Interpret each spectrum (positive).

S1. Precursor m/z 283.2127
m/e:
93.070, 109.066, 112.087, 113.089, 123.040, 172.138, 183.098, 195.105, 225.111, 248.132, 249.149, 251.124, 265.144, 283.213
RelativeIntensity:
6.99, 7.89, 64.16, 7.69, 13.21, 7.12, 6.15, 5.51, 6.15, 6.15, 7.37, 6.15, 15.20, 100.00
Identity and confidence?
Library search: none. No confident formula. By mass alone: 93.070 C7H9+. RT = 2.9 min

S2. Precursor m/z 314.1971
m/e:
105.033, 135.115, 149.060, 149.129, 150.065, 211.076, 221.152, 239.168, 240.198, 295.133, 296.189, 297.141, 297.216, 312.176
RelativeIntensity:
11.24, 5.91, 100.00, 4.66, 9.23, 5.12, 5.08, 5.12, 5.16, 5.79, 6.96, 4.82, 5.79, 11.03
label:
C7H5O+, -, C9H9O2+, -, -, -, -, -, -, -, -, -, -, -
What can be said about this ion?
Best ion formula, uncertain: C16H28NO5+. Confidence 0.81. RT = 3.0 min

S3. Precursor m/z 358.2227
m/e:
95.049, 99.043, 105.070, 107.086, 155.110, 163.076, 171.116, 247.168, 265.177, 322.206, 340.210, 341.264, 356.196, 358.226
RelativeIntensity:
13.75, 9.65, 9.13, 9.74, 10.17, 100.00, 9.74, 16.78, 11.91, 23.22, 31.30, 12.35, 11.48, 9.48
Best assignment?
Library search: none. Ranked ion formulas (unconfirmed): C18H32NO6+ (score 0.91, explains 48%). Top candidate: [M+H]+ of C18H31NO6. Assuming C18H32NO6+: fragment formulas: 340.210 C18H30NO5+, 247.168 C16H23O2+, 163.076 C10H11O2+, 107.086 C8H11+, 105.070 C8H9+, 99.043 C5H7O2+, 95.049 C6H7O+. Neutral losses: H2O to 340.210. RT = 3.0 min

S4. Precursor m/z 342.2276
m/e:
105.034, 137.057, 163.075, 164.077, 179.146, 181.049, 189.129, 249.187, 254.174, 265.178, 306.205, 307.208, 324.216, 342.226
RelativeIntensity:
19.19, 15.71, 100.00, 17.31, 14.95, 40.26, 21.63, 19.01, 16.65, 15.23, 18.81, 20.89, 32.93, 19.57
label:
C7H5O+, -, C10H11O2+, -, -, C9H9O4+, -, -, C14H24NO3+ loss of C4H8O2, -, C18H28NO3+ loss of 2 H2O, -, C18H30NO4+ loss of H2O, C18H32NO5+ precursor
What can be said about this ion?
Best ion formula, uncertain: C18H32NO5+. Confidence 0.81. RT = 3.1 min

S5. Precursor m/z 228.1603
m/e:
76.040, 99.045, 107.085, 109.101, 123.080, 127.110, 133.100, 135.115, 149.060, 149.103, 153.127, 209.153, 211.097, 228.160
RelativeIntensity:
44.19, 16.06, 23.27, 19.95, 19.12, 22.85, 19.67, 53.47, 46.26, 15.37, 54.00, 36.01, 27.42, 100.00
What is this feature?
Ion formula C12H22NO3+; adduct and structure open. RT = 3.1 min

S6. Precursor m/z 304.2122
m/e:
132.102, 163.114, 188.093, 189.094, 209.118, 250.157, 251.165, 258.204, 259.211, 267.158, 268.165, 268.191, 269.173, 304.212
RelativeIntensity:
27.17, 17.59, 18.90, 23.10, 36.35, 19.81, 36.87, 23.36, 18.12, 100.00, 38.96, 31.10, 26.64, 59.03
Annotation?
Best ion formula, uncertain: C15H30NO5+. RT = 3.1 min

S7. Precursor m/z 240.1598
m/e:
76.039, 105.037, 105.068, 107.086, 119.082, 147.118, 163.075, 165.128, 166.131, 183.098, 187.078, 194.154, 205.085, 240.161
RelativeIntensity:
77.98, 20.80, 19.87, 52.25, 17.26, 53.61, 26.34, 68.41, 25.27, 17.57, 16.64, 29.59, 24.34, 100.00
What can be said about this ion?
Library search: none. Ranked ion formulas (unconfirmed): C13H22NO3+ (score 0.92, explains 50%). Top candidate: [M+H]+ of C13H21NO3. Assuming C13H22NO3+: peaks explained: 194.154 C12H20NO+, 165.128 C11H17O+, 163.075 C10H11O2+, 147.118 C11H15+, 107.086 C8H11+, 76.039 C2H6NO2+. Neutral losses: CH2O2 to 194.154, C2H5NO2 to 165.128. RT = 3.1 min

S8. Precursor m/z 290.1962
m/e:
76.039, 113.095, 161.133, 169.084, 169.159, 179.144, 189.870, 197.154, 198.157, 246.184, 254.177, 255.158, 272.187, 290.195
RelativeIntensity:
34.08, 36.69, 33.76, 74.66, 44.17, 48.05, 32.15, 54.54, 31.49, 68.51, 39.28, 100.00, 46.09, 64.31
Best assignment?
Best ion formula, uncertain: C14H28NO5+. RT = 3.5 min

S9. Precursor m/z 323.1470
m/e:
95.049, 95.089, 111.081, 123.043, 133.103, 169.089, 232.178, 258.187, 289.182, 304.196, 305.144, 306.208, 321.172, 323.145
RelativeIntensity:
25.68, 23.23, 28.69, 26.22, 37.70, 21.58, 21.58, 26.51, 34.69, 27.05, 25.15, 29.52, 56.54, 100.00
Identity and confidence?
Best ion formula, uncertain: C15H24NaO6+. This ion alone may not settle the call. Some main peaks are unassigned, so the spectrum may be mixed. RT = 3.5 min

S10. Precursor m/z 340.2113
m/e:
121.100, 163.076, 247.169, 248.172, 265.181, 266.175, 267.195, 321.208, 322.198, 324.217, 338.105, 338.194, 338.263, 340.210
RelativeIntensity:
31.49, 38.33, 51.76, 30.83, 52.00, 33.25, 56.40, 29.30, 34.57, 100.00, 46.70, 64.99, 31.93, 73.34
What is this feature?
Best ion formula, uncertain: C18H30NO5+. RT = 3.6 min

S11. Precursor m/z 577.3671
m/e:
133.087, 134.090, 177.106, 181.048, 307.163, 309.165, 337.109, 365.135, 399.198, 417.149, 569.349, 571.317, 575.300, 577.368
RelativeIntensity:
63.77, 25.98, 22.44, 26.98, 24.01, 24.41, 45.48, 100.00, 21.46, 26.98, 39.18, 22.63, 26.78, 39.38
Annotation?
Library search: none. No confident formula. RT = 3.7 min

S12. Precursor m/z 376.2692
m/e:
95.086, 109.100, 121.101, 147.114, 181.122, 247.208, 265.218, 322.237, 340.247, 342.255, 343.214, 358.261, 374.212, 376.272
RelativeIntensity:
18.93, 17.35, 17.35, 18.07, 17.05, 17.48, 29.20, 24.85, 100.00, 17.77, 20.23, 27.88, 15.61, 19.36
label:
C7H11+, C8H13+, C9H13+, -, C11H17O2+, -, C17H29O2+, C19H32NO3+ loss of 3 H2O, C19H34NO4+ loss of 2 H2O, -, -, C19H36NO5+ loss of H2O, -, C19H38NO6+ precursor
Identity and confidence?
Best ion formula, uncertain: C19H38NO6+. Confidence 0.81. RT = 3.7 min.
Candidates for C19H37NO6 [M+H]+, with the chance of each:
  CC1NC(CCC(O)CCCC(CO)CCC(O)CC(=O)O)CCC1O 17%
  none of these 83%

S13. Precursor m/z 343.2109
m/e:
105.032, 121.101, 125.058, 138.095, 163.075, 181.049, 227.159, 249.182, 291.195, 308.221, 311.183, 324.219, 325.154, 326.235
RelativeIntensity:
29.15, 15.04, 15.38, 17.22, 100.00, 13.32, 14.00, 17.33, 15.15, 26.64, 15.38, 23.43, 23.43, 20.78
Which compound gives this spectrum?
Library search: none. No confident formula. Neutral losses: CH4O to 311.183. By mass alone: 121.101 C9H13+. RT = 3.7 min

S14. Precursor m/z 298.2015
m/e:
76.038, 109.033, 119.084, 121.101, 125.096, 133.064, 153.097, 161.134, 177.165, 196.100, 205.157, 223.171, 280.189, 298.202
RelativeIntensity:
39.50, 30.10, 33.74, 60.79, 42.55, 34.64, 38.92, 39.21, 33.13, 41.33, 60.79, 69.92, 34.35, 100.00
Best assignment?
Ion formula C16H28NO4+; adduct and structure open. RT = 3.7 min

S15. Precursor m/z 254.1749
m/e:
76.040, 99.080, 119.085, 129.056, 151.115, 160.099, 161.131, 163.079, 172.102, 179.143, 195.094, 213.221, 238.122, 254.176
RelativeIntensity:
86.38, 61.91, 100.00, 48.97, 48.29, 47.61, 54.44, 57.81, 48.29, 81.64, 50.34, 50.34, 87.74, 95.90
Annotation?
Best ion formula, uncertain: C14H24NO3+. Some main peaks are unassigned, so the spectrum may be mixed. RT = 3.8 min

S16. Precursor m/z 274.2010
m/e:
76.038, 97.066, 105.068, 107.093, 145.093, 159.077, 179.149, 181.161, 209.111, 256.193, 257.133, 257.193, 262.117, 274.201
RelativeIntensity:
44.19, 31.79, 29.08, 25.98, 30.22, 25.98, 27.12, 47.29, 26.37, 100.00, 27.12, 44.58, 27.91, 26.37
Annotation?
Best ion formula, uncertain: C14H28NO4+. Some main peaks are unassigned, so the spectrum may be mixed. RT = 3.9 min

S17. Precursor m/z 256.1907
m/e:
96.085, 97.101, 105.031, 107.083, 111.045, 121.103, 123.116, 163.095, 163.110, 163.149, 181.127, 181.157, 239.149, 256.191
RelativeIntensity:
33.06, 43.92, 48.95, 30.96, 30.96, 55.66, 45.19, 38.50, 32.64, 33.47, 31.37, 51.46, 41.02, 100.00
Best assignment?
Best ion formula, uncertain: C14H26NO3+. Some main peaks are unassigned, so the spectrum may be mixed. RT = 3.9 min

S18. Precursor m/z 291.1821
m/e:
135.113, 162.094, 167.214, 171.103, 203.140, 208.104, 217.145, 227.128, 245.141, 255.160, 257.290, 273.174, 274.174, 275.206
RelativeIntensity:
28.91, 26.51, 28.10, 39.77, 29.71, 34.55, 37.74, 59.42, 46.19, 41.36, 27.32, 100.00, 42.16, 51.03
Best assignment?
Likely formula C15H22N4O2 ([M+H]+, ion C15H23N4O2+). RT = 4.1 min

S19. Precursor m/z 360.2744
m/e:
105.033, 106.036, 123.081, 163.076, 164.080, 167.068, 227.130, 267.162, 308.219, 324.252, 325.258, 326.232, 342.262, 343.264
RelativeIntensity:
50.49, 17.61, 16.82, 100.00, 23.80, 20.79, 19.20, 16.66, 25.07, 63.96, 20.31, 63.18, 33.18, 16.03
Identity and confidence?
Best ion formula, uncertain: C19H38NO5+. Some main peaks are unassigned, so the spectrum may be mixed. RT = 4.2 min

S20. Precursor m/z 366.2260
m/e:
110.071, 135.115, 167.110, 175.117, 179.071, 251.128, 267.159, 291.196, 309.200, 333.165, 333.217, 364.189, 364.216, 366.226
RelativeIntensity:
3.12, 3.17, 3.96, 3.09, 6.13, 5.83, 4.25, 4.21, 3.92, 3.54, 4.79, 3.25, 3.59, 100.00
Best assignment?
Best ion formula, uncertain: C18H33NNaO5+. This ion alone may not settle the call. RT = 4.3 min

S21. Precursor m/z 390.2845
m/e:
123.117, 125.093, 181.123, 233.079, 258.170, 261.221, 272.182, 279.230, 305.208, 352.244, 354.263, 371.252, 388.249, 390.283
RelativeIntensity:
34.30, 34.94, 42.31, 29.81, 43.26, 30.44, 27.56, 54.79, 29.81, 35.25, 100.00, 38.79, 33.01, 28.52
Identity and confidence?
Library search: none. No confident formula. Neutral losses: 2 H2O to 354.263. By mass alone: 123.117 C9H15+. RT = 4.4 min

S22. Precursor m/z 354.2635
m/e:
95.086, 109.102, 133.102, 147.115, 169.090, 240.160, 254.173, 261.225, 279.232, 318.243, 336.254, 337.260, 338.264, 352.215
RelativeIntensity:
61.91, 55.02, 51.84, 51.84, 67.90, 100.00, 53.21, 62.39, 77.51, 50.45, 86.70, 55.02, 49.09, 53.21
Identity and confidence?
Ion formula C20H36NO4+; adduct and structure open. RT = 4.5 min

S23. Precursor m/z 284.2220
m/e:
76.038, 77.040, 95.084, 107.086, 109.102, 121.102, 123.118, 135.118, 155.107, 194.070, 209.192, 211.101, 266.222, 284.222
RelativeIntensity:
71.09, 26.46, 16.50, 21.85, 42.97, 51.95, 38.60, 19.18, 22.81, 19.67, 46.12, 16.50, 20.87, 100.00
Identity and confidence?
Best ion formula, uncertain: C16H30NO3+. This scan alone may not settle the call. RT = 4.5 min

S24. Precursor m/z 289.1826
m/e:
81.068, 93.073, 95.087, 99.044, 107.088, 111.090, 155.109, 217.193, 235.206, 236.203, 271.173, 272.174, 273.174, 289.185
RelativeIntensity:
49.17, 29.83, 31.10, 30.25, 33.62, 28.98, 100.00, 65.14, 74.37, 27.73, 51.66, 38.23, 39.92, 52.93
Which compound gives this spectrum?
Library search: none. No confident formula. Neutral losses: H2O to 271.173. By mass alone: 99.044 C5H7O2+. RT = 4.6 min

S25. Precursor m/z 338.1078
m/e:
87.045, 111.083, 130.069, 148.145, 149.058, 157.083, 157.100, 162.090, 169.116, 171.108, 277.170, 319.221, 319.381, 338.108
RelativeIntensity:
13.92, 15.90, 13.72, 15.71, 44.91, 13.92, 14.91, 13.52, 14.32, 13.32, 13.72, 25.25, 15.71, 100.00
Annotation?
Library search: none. No confident formula. By mass alone: 87.045 C4H7O2+. RT = 4.7 min

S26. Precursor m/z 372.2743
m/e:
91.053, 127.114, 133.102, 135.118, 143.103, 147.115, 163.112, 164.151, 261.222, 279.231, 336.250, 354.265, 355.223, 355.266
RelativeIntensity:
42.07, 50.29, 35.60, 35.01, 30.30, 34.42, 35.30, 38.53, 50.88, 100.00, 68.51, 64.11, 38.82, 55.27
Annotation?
Ion formula C20H38NO5+; adduct and structure open. RT = 4.8 min

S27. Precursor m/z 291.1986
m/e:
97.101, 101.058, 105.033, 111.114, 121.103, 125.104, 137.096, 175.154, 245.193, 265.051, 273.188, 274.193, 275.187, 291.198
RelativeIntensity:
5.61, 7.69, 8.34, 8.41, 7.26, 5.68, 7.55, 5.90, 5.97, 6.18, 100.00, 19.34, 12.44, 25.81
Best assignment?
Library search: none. Ranked ion formulas (unconfirmed): C15H31O3S+ (score 0.30, explains 42%). Neutral losses: H2O to 273.188. By mass alone: 97.101 C7H13+. RT = 4.9 min

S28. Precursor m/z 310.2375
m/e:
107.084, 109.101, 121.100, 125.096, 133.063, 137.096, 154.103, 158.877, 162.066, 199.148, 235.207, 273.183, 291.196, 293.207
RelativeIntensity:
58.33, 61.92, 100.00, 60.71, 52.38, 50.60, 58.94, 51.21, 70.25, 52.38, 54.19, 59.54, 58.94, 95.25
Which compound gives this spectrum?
Best ion formula, uncertain: C18H32NO3+. This spectrum alone may not be enough to confirm it. RT = 4.9 min

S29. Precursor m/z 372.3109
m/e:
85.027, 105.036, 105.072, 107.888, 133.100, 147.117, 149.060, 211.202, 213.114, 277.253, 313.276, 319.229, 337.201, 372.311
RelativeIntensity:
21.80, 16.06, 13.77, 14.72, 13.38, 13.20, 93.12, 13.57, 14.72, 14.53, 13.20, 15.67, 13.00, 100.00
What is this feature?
Best ion formula, uncertain: C21H42NO4+. RT = 5.7 min

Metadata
Source: Homo sapiens
Mass spectrometer: maXis
Preparation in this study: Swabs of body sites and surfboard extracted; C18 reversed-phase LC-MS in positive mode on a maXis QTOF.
Material: skin swab: Ear
Method: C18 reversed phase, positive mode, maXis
Study: Surferbiome Ireland
Tags: surfer, american gut
Repository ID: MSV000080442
